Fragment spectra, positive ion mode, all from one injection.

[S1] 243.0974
strong (>30%): 127.0497 [C5H7N2O2+] 168.0775
medium (5-30%): 181.0945 110.0234 [C5H4NO2+] 126.0669 109.0395 [C5H5N2O+] 224.1049 144.0550 198.0946 155.0869
What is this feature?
C10H15N2O5+; most likely C10H14N2O5 as [M+H]+. No structure assigned. Elutes at 0.5 min.
Ranked candidates for C10H14N2O5 [M+H]+: 5-Methyl-3-deoxyuridine, Cc1cn(C2OC(CO)CC2O)c(=O)[nH]c1=O, p=12% | other, p=88%

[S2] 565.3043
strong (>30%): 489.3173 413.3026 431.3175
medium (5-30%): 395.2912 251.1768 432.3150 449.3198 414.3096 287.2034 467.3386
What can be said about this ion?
Tentative composition C27H49O10S+. This ion alone may not settle the call. Much of the strong signal is not assigned to this ion. Elutes at 4.1 min.

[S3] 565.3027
strong (>30%): 413.3038 [C24H45O3S+] 251.1807 431.3072 395.2961 269.1855
medium (5-30%): 414.3084 396.2971 213.1670 [C13H25S+] 449.3203 432.3070
Best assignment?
C27H49O10S+; most likely C27H48O10S as [M+H]+. No structure assigned. Class: Steroids and steroid derivatives. A better scan would help confirm this. Elutes at 3.7 min.

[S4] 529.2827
strong (>30%): 251.1785 [C19H23+] 395.2869 413.2982 431.3142 [C27H43O4+] 269.1877 [C19H25O+] 287.2010
medium (5-30%): 377.2780 252.1834 396.3015 169.1014 [C13H13+]
What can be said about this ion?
Tentative composition C27H45O8S+. Class: Steroids and steroid derivatives. Elutes at 4.1 min.

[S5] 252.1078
strong (>30%): 195.1107
medium (5-30%): 136.0579 167.1158 137.0443 [C5H5N4O+] 125.0708 [C6H9N2O+] 194.1290
weak (<5%): 237.1378 98.0523 196.0970 122.0976
Identity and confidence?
[M+H]+ of C10H13N5O3; a weak lead is Deoxyadenosine, Nc1ncnc2c1ncn2C1CC(O)C(CO)O1 or something close to it. Elutes at 0.4 min.
Ranked candidates for C10H13N5O3 [M+H]+: cordycepin, Nc1ncnc2c1ncn2C1OC(CO)CC1O, p=18% | Deoxyadenosine, Nc1ncnc2c1ncn2C1CC(O)C(CO)O1, p=7% | 5'-deoxyadenosine, CC1OC(n2cnc3c(N)ncnc32)C(O)C1O, p=4% | other, p=71%

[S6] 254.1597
strong (>30%): 195.1111
medium (5-30%): 167.1105 137.0449 [C5H5N4O+] 196.1174 [C8H14N5O+] 136.0594 254.1609 [precursor] 168.1156 125.0699 [C6H9N2O+]
weak (<5%): 194.1378 [C9H16N5+] 197.1345
Which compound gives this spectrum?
[M+H]+ of C11H19N5O2; a weak lead is Verpacamide A, NC(N)=NCCCC1NC(=O)C2CCCN2C1=O or something close to it. A better scan would help confirm this. Elutes at 0.5 min.
Ranked candidates for C11H19N5O2 [M+H]+: Verpacamide A, NC(N)=NCCCC1NC(=O)C2CCCN2C1=O, p=57% | other, p=43%

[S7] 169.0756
strong (>30%): 169.0746 [precursor]
medium (5-30%): 115.0541 [C9H7+] 142.0672
weak (<5%): 116.0576 140.0467
What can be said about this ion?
[M+H]+ of C11H8N2; best candidate, uncertain: Norharman, c1ccc2c(c1)[nH]c1cnccc12. Class: Indoles and derivatives. A better scan would help confirm this. Elutes at 2.6 min.
Ranked candidates for C11H8N2 [M+H]+: Norharman, c1ccc2c(c1)[nH]c1cnccc12, p=58% | Carboline, c1ccc2c(c1)[nH]c1ncccc12, p=4% | other, p=38%

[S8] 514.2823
strong (>30%): 335.2332 [C24H31O+] 353.2463 [C24H33O2+] 227.1430 [C16H19O+] 317.2289
medium (5-30%): 460.2521 [C26H38NO4S+] 199.1461 [C15H19+] 307.2421 208.0620 126.0225 [C2H8NO3S+] 336.2326
Annotation?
[M+H]+ of C26H43NO7S; best candidate, uncertain: 7-oxo-taurodeoxycholate, CC(CCC(=O)NCCS(=O)(=O)O)C1CCC2C3C(=O)CC4CC(O)CCC4(C)C3CC(O)C12C. Class: Steroids and steroid derivatives. Elutes at 4.0 min.
Ranked candidates for C26H43NO7S [M+H]+: 7-oxo-taurodeoxycholate, CC(CCC(=O)NCCS(=O)(=O)O)C1CCC2C3C(=O)CC4CC(O)CCC4(C)C3CC(O)C12C, p=67% | other, p=33%

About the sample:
Source given for the study: animalia
Acquired on: maXis
Preparation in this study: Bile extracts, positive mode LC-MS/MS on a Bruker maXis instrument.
Method: positive mode LC-MS/MS, maXis
Material: bile
Data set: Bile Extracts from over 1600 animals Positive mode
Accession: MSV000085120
